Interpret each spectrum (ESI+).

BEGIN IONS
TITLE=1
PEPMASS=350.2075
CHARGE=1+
86.097 999 C5H12N+
120.081 261 C8H10N+
140.143 26
157.134 449 C8H17N2O+ (loss of C10H11NO3)
166.086 360 C9H12NO2+ (loss of C9H16N2O2)
185.129 393 C9H17N2O2+ (loss of C9H11NO2)
190.123 25
191.119 59 C11H15N2O+ (loss of C7H13NO3)
236.128 78 C13H18NO3+ (loss of C5H10N2O)
237.125 249 C15H15N3+•
350.211 61 C18H28N3O4+ (precursor)
END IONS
Likely Ile-Ala-Phe, CCC(C)C(N)C(=O)NC(C)C(=O)NC(Cc1ccccc1)C(=O)O or a close isomer (C18H27N3O4, [M+H]+). Class: Polypeptides. Retention 2.4 min.
Structure candidates for C18H27N3O4 [M+H]+, most likely first: Ile-Ala-Phe, CCC(C)C(N)C(=O)NC(C)C(=O)NC(Cc1ccccc1)C(=O)O (73%); Leu-Ala-Phe, CC(C)CC(N)C(=O)NC(C)C(=O)NC(Cc1ccccc1)C(=O)O (6%); other (21%)

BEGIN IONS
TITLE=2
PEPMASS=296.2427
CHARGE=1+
86.097 73
99.081 40 C6H11O+ (loss of C8H23NO4)
117.091 905 C6H13O2+ (loss of C8H21NO3)
120.081 83
135.102 62 C6H15O3+ (loss of C8H19NO2)
143.118 31
175.133 221
177.102 26
193.144 38
233.175 37
251.185 999 C12H27O5+ (loss of C2H7N)
END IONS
[M+NH4]+ of C14H30O5; best candidate, uncertain: CCOCC(C)OCC(C)OCC(C)OCC(C)O. Class: Organooxygen compounds. Retention 2.4 min.
Structure candidates for C14H30O5 [M+NH4]+, most likely first: CCOCC(C)OCC(C)OCC(C)OCC(C)O (62%); 2-[2-[2-(2-ethoxypropoxy)propoxy]propoxy]propan-1-ol, CCOC(C)COC(C)COC(C)COC(C)CO (6%); other (32%)

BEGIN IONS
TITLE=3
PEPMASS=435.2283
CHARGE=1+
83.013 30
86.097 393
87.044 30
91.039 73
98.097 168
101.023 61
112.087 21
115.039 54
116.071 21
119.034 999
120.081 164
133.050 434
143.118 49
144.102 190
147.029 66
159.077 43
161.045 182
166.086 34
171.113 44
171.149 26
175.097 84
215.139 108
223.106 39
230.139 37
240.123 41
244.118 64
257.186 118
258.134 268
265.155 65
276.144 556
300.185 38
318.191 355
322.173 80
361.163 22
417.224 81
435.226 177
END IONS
Fragments with one fitting formula: 120.081 C8H10N+, 115.039 C5H7O3+, 101.023 C4H5O3+, 98.097 C6H12N+, 91.039 C3H7O3+, 86.097 C5H12N+. Possible markers: 120.081 (phenylalanine immonium), 86.097 (leucine or isoleucine immonium). Retention 2.4 min.

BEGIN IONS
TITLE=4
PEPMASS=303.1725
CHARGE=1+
84.081 63 C5H10N+
86.097 124 C5H12N+
87.100 27
104.053 24
109.101 38
118.086 21
120.081 83 C8H10N+ (loss of C6H17NO3S)
126.128 999 C8H16N+ (loss of C6H11NO3S)
129.102 23
130.086 36
133.031 23
143.118 42 C7H15N2O+ (loss of C7H12O2S)
144.102 38
144.121 30
158.101 42 C8H16NS+ (loss of C6H11NO3)
160.075 61
189.124 36
190.127 48 C9H20NOS+ (loss of C5H7NO2)
204.105 218 C9H18NO2S+ (loss of C5H9NO)
209.079 120
231.150 23
239.089 278
271.114 27
285.123 34
303.173 482 C14H27N2O3S+ (precursor)
END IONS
C14H27N2O3S+; most likely C14H26N2O3S as [M+H]+. No structure assigned. Class: Carboxylic acids and derivatives. Retention 2.5 min.

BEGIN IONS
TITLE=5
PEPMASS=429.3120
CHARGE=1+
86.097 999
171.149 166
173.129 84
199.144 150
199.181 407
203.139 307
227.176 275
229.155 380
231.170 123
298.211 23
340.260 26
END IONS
Ranked ion formulas (unconfirmed): C26H41N2O3+, score 0.76. If right, neutral C26H40N2O3, [M+H]+. Assuming C26H41N2O3+: fragments: 231.170 C11H23N2O3+, 229.155 C11H21N2O3+, 227.176 C12H23N2O2+, 203.139 C9H19N2O3+, 199.181 C11H23N2O+, 199.144 C10H19N2O2+, 173.129 C8H17N2O2+, 171.149 C9H19N2O+, 86.097 C5H12N+. Retention 2.5 min.

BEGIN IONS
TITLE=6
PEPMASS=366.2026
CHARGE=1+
86.097 250 C5H12N+
87.055 64 C3H7N2O+
105.066 23
120.081 106 C8H10N+
128.107 72 C7H14NO+
166.086 101 C9H12NO2+
173.129 999 C8H17N2O2+ (loss of C10H11NO3)
201.123 197 C9H17N2O3+ (loss of C9H11NO2)
207.113 26
END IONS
[M+H]+ of C18H27N3O5; a weak lead is Ser-Leu-Phe, CC(C)CC(NC(=O)C(N)CO)C(=O)NC(Cc1ccccc1)C(=O)O or something close to it. Class: Polypeptides. Retention 2.5 min.
Structure candidates for C18H27N3O5 [M+H]+, most likely first: Ser-Leu-Phe, CC(C)CC(NC(=O)C(N)CO)C(=O)NC(Cc1ccccc1)C(=O)O (26%); Ser-Ile-Phe, CCC(C)C(NC(=O)C(N)CO)C(=O)NC(Cc1ccccc1)C(=O)O (7%); other (67%)

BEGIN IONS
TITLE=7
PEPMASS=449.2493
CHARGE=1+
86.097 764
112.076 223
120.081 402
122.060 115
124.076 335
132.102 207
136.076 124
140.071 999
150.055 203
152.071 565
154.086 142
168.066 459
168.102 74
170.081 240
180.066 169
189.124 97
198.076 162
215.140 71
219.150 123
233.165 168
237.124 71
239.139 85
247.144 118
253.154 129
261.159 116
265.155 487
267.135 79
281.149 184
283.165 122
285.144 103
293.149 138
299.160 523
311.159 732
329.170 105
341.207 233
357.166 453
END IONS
Fragments with one fitting formula: 120.081 C8H10N+, 86.097 C5H12N+. Possible markers: 120.081 (phenylalanine immonium), 86.097 (leucine or isoleucine immonium). Retention 2.5 min.

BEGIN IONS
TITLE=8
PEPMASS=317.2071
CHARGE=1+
86.097 95 C5H12N+
98.096 55 C6H12N+
102.055 53 C4H8NO2+
116.071 45 C5H10NO2+
120.081 61 C8H10N+ (loss of C7H19NO5)
128.107 64 C7H14NO+ (loss of C8H15NO4)
132.102 21
144.102 39
158.118 999 C8H16NO2+ (loss of C7H13NO3)
198.103 28
200.165 205 C11H22NO2+ (loss of C4H7NO3)
214.098 65
228.114 101
268.095 28
274.119 69
285.098 59
287.196 30
299.113 478
317.206 61 C15H29N2O5+ (precursor)
END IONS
Best ion formula, uncertain: C15H29N2O5+. Class: Carboxylic acids and derivatives. Retention 2.5 min.

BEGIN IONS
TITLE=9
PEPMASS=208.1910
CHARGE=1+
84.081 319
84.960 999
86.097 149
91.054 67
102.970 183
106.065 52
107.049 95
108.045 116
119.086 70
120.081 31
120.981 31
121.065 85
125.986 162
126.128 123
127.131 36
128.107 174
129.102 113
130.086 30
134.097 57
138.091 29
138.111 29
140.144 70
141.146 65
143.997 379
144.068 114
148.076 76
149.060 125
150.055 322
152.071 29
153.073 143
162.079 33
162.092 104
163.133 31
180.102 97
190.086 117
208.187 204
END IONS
Best ion formula, uncertain: C10H26NO3+. The call may need more than this one scan. Some main peaks are unassigned, so the spectrum may be mixed. Retention 2.5 min.

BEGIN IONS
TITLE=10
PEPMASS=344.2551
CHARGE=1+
86.097 848 C5H12N+
132.102 39
172.133 66 C9H18NO2+ (loss of C8H16N2O2)
185.165 999 C10H21N2O+ (loss of C7H13NO3)
213.160 435 C11H21N2O2+ (loss of C6H13NO2)
231.171 82 C11H23N2O3+ (loss of C6H11NO)
END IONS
[M+H]+ of C17H33N3O4; a weak lead is Val-Leu-Ile, CCC(C)C(NC(=O)C(CC(C)C)NC(=O)C(N)C(C)C)C(=O)O or something close to it. Class: Polypeptides. Retention 2.5 min.

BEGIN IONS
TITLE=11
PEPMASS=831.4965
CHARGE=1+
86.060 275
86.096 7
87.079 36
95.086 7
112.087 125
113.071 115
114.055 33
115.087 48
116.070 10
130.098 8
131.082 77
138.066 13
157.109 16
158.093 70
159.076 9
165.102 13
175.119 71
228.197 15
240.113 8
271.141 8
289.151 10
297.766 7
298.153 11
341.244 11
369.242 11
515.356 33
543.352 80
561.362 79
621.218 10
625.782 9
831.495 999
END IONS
Fragments with one fitting formula: 115.087 C5H11N2O+, 114.055 C5H8NO2+, 113.071 C5H9N2O+, 86.060 C4H8NO+. Retention 2.5 min.

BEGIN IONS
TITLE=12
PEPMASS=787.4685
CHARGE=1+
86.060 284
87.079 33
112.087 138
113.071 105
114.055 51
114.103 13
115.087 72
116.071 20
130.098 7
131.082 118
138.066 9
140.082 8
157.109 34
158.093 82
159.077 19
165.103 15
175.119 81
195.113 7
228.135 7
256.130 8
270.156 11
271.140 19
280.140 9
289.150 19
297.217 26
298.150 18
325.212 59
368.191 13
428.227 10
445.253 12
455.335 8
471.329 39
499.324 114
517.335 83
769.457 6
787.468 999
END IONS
Fragments with one fitting formula: 165.103 C9H13N2O+, 131.082 C5H11N2O2+, 116.071 C5H10NO2+, 115.087 C5H11N2O+, 114.055 C5H8NO2+, 113.071 C5H9N2O+, 86.060 C4H8NO+. Retention 2.5 min.

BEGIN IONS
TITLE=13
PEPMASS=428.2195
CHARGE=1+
84.081 21
86.097 79 C5H12N+
91.054 23
112.087 21
116.071 23
119.049 26
120.081 75 C8H10N+
136.076 999 C8H10NO+
166.087 65 C9H12NO2+
183.150 25
190.123 48 C12H16NO+
211.145 25
212.148 44
235.144 731 C13H19N2O2+ (loss of C10H11NO3)
263.139 202 C14H19N2O3+ (loss of C9H11NO2)
265.155 41 C14H21N2O3+ (loss of C9H9NO2)
END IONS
[M+H]+ of C23H29N3O5; a weak lead is Tyr-Val-Phe, CC(C)C(NC(=O)C(N)Cc1ccc(O)cc1)C(=O)NC(Cc1ccccc1)C(=O)O or something close to it. Class: Carboxylic acids and derivatives. Retention 2.5 min.
Structure candidates for C23H29N3O5 [M+H]+, most likely first: Tyr-Val-Phe, CC(C)C(NC(=O)C(N)Cc1ccc(O)cc1)C(=O)NC(Cc1ccccc1)C(=O)O (69%); other (31%)

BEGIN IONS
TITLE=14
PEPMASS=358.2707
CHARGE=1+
86.097 999 C5H12N+
199.181 563 C11H23N2O+ (loss of C7H13NO3)
227.176 213 C12H23N2O2+ (loss of C6H13NO2)
245.186 68 C12H25N2O3+ (loss of C6H11NO)
END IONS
C18H36N3O4+; most likely C18H35N3O4 as [M+H]+. No structure assigned. Retention 2.6 min.
Structure candidates for C18H35N3O4 [M+H]+, most likely first: Leu-leu-leu, CC(C)CC(N)C(=O)NC(CC(C)C)C(=O)NC(CC(C)C)C(=O)O (15%); Ile-Ile-Ile, CCC(C)C(N)C(=O)NC(C(=O)NC(C(=O)O)C(C)CC)C(C)CC (4%); other (81%)

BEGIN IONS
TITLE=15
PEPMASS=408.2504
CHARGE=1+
86.097 563 C5H12N+
120.081 28
136.076 999 C8H10NO+
204.139 28
245.186 51 C12H25N2O3+ (loss of C9H9NO2)
249.160 812 C14H21N2O2+ (loss of C7H13NO3)
277.155 188 C15H21N2O3+ (loss of C6H13NO2)
END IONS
[M+H]+ of C21H33N3O5; a weak lead is Tyr-Leu-Ile, CCC(C)C(NC(=O)C(CC(C)C)NC(=O)C(N)Cc1ccc(O)cc1)C(=O)O or something close to it. Retention 2.6 min.
Structure candidates for C21H33N3O5 [M+H]+, most likely first: Tyr-Leu-Leu, CC(C)CC(NC(=O)C(CC(C)C)NC(=O)C(N)Cc1ccc(O)cc1)C(=O)O (4%); Tyr-Leu-Ile, CCC(C)C(NC(=O)C(CC(C)C)NC(=O)C(N)Cc1ccc(O)cc1)C(=O)O (4%); Neurotensin 11-13, CCC(C)C(NC(=O)C(N)Cc1ccc(O)cc1)C(=O)NC(CC(C)C)C(=O)O (3%); Leu-Tyr-Ile, CCC(C)C(NC(=O)C(Cc1ccc(O)cc1)NC(=O)C(N)CC(C)C)C(=O)O (3%); other (86%)

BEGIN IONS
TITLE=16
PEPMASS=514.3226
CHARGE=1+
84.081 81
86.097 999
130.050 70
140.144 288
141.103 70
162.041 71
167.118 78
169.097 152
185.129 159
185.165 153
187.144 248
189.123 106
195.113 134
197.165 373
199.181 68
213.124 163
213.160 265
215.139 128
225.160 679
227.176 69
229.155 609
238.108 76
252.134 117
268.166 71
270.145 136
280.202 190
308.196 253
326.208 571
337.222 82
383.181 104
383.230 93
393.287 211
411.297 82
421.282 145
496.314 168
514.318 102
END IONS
Precursor loses H2O to 496.314. Fragments with one fitting formula: 141.103 C7H13N2O+, 140.144 C9H18N+, 130.050 C5H8NO3+, 86.097 C5H12N+, 84.081 C5H10N+. Possible markers: 86.097 (leucine or isoleucine immonium). Ranked ion formulas (unconfirmed): C24H44N5O7+, score 0.19. Retention 2.6 min.

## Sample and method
Organism or sample type: Amycolatopsis
Mass spectrometer: Q-Exactive
Preparation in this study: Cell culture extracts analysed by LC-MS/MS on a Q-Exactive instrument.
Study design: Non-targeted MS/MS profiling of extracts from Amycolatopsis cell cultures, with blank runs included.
Material: cell culture extract
Method: Q-Exactive LC-MS/MS
Title: Amycolatopsis Extracts
